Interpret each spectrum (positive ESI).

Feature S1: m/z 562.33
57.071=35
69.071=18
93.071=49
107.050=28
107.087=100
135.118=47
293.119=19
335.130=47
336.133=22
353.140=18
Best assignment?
Fragments with one fitting formula: 107.087 C8H11+, 107.050 C7H7O+, 93.071 C7H9+, 69.071 C5H9+, 57.071 C4H9+. RT 7.1 min.

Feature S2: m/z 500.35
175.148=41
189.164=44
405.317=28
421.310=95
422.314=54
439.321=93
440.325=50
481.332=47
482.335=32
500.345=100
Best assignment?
Likely formula C31H46O5 ([M+H]+, ion C31H47O5+). What was isolated is the M+1 isotope of that ion. RT 6.2 min.

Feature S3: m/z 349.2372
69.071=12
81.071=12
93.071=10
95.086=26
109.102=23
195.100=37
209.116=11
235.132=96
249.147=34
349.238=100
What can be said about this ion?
Fragments with one fitting formula: 109.102 C8H13+, 95.086 C7H11+, 93.071 C7H9+, 81.071 C6H9+, 69.071 C5H9+. RT 7.4 min.

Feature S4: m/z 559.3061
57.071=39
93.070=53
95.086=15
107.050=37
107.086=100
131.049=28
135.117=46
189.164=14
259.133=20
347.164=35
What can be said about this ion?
Fragments with one fitting formula: 107.086 C8H11+, 95.086 C7H11+, 93.070 C7H9+, 57.071 C4H9+. RT 6.2 min.

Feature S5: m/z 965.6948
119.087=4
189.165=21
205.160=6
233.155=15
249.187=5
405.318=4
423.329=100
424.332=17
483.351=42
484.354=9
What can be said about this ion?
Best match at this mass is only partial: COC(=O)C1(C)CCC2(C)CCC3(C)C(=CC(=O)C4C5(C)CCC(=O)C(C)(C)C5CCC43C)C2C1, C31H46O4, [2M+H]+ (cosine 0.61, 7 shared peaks). RT 7.2 min.

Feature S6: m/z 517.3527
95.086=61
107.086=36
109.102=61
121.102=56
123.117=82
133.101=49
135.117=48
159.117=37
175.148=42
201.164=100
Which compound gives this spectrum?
Fragments with one fitting formula: 109.102 C8H13+, 107.086 C8H11+, 95.086 C7H11+. RT 6.5 min.

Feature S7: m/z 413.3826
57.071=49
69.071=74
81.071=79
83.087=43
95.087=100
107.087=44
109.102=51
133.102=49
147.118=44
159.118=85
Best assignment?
Fragments with one fitting formula: 109.102 C8H13+, 107.087 C8H11+, 95.087 C7H11+, 83.087 C6H11+, 81.071 C6H9+, 69.071 C5H9+, 57.071 C4H9+. RT 7.5 min.

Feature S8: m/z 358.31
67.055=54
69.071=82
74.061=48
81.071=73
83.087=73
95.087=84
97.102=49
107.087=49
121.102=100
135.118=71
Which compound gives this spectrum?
Fragments with one fitting formula: 107.087 C8H11+, 97.102 C7H13+, 95.087 C7H11+, 83.087 C6H11+, 81.071 C6H9+, 74.061 C3H8NO+, 69.071 C5H9+, 67.055 C5H7+. RT 6.1 min.

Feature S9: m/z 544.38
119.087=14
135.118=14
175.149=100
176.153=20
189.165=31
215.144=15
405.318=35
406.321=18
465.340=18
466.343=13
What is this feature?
Fragments with one fitting formula: 119.087 C9H11+. RT 7.1 min.

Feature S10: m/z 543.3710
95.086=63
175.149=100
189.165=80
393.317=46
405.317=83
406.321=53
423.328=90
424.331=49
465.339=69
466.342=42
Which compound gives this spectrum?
Fragments with one fitting formula: 95.086 C7H11+. RT 7.0 min.

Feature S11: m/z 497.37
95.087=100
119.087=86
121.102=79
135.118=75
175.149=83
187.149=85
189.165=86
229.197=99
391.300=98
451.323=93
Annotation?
Fragments with one fitting formula: 119.087 C9H11+, 95.087 C7H11+. RT 6.8 min.

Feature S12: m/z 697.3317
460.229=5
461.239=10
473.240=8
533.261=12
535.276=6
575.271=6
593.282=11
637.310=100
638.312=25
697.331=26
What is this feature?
Unassigned. RT 7.0 min.

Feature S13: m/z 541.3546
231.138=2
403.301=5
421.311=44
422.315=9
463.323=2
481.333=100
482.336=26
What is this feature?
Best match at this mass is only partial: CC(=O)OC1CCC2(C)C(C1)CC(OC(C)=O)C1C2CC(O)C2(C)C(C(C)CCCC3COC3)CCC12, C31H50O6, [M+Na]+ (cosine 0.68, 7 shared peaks). RT 6.9 min.

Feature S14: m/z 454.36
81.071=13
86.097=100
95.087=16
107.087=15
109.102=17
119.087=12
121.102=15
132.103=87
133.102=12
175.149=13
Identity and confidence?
Fragments with one fitting formula: 119.087 C9H11+, 109.102 C8H13+, 107.087 C8H11+, 95.087 C7H11+, 86.097 C5H12N+, 81.071 C6H9+. Commonly read as 86.097 (leucine or isoleucine immonium), though other structures fit. RT 7.1 min.

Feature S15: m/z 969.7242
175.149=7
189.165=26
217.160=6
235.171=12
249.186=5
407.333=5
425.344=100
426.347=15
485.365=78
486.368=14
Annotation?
The ion at 485.365 would be the monomer if this is a proton-bound dimer. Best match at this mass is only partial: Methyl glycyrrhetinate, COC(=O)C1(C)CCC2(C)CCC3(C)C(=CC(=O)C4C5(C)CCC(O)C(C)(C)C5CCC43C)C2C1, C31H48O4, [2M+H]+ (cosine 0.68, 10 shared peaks). RT 7.0 min.

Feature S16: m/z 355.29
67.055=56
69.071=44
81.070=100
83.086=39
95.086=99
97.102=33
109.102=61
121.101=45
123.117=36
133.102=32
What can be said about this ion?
Fragments with one fitting formula: 109.102 C8H13+, 97.102 C7H13+, 95.086 C7H11+, 83.086 C6H11+, 81.070 C6H9+, 69.071 C5H9+, 67.055 C5H7+. RT 6.2 min.

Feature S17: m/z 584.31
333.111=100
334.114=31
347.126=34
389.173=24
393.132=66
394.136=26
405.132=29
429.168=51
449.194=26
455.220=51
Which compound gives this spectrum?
Best ion formula, uncertain: C35H44NaO6+. What was isolated is the M+1 isotope of that ion. RT 7.1 min.

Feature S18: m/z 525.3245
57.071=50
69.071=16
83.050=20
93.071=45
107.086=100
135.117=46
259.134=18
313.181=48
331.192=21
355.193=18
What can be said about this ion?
Fragments with one fitting formula: 107.086 C8H11+, 93.071 C7H9+, 83.050 C5H7O+, 69.071 C5H9+, 57.071 C4H9+. RT 6.0 min.

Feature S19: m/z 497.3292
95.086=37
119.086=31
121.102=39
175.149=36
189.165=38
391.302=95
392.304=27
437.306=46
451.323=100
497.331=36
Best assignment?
Fragments with one fitting formula: 119.086 C9H11+, 95.086 C7H11+. RT 6.8 min.

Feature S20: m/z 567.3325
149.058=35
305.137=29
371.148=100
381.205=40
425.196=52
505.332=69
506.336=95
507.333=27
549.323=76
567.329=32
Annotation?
No confident match or formula. RT 7.0 min.

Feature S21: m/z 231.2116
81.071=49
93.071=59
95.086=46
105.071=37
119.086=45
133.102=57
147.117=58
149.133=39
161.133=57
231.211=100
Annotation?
Fragments with one fitting formula: 161.133 C12H17+, 149.133 C11H17+, 119.086 C9H11+, 105.071 C8H9+, 95.086 C7H11+, 93.071 C7H9+, 81.071 C6H9+. RT 6.0 min.

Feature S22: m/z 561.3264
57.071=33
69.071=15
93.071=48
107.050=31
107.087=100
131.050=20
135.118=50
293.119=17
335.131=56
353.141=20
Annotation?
Fragments with one fitting formula: 107.087 C8H11+, 107.050 C7H7O+, 93.071 C7H9+, 69.071 C5H9+, 57.071 C4H9+. RT 7.1 min.

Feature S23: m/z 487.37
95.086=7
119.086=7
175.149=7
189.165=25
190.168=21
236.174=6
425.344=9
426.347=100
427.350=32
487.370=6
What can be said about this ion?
Fragments with one fitting formula: 119.086 C9H11+, 95.086 C7H11+. RT 7.0 min.

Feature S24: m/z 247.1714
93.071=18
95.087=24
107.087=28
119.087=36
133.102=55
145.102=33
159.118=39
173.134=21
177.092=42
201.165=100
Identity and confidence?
Fragments with one fitting formula: 173.134 C13H17+, 119.087 C9H11+, 107.087 C8H11+, 95.087 C7H11+, 93.071 C7H9+. RT 7.7 min.

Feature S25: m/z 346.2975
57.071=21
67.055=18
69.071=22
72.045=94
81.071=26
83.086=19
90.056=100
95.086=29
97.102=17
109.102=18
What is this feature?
Fragments with one fitting formula: 109.102 C8H13+, 97.102 C7H13+, 95.086 C7H11+, 90.056 C3H8NO2+, 83.086 C6H11+, 81.071 C6H9+, 72.045 C3H6NO+, 69.071 C5H9+, 67.055 C5H7+, 57.071 C4H9+. RT 6.7 min.

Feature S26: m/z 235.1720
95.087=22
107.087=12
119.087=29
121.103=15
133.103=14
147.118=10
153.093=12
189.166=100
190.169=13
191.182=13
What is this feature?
Fragments with one fitting formula: 153.093 C9H13O2+, 119.087 C9H11+, 107.087 C8H11+, 95.087 C7H11+. RT 7.0 min.

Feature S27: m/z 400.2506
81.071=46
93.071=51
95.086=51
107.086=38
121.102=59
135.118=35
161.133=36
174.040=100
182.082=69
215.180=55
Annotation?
Fragments with one fitting formula: 161.133 C12H17+, 107.086 C8H11+, 95.086 C7H11+, 93.071 C7H9+, 81.071 C6H9+. RT 6.9 min.

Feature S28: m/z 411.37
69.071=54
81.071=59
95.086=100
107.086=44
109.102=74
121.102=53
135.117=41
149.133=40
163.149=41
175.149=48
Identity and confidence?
Fragments with one fitting formula: 163.149 C12H19+, 149.133 C11H17+, 109.102 C8H13+, 107.086 C8H11+, 95.086 C7H11+, 81.071 C6H9+, 69.071 C5H9+. RT 7.4 min.

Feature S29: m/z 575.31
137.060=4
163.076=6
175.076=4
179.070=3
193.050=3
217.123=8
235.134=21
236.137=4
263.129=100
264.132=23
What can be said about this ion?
Best ion formula, uncertain: C31H44NO9+. What was isolated is the M+1 isotope of that ion. RT 6.7 min.

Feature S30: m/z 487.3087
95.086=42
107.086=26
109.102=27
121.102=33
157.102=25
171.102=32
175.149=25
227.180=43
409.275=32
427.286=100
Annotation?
Fragments with one fitting formula: 157.102 C12H13+, 109.102 C8H13+, 107.086 C8H11+, 95.086 C7H11+. RT 6.3 min.

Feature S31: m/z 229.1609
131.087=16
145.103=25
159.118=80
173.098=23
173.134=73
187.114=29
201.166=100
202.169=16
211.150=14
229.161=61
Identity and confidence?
Fragments with one fitting formula: 131.087 C10H11+. RT 7.6 min.

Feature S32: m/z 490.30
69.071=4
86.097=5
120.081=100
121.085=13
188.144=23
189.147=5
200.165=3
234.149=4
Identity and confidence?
Fragments with one fitting formula: 120.081 C8H10N+, 86.097 C5H12N+. Commonly read as 120.081 (phenylalanine immonium), though other structures fit. RT 6.0 min.

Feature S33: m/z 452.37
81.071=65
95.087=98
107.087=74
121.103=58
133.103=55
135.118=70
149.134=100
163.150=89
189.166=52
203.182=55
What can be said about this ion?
Fragments with one fitting formula: 163.150 C12H19+, 149.134 C11H17+, 107.087 C8H11+, 95.087 C7H11+, 81.071 C6H9+. RT 7.6 min.

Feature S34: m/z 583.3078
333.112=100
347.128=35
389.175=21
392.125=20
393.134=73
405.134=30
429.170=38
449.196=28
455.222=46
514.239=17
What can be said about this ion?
No confident match or formula. RT 7.1 min.

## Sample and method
Organism or sample type: Euphorbiaceae
MS platform: Q-Exactive Plus
Preparation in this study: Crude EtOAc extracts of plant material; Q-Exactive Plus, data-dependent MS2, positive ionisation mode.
Setting: New Caledonia
Extract: ethyl acetate
Method: Q-Exactive Plus, ddMS2, positive mode
Material: plant crude extract
Project: New Caledonian Euphorbiaceae part1
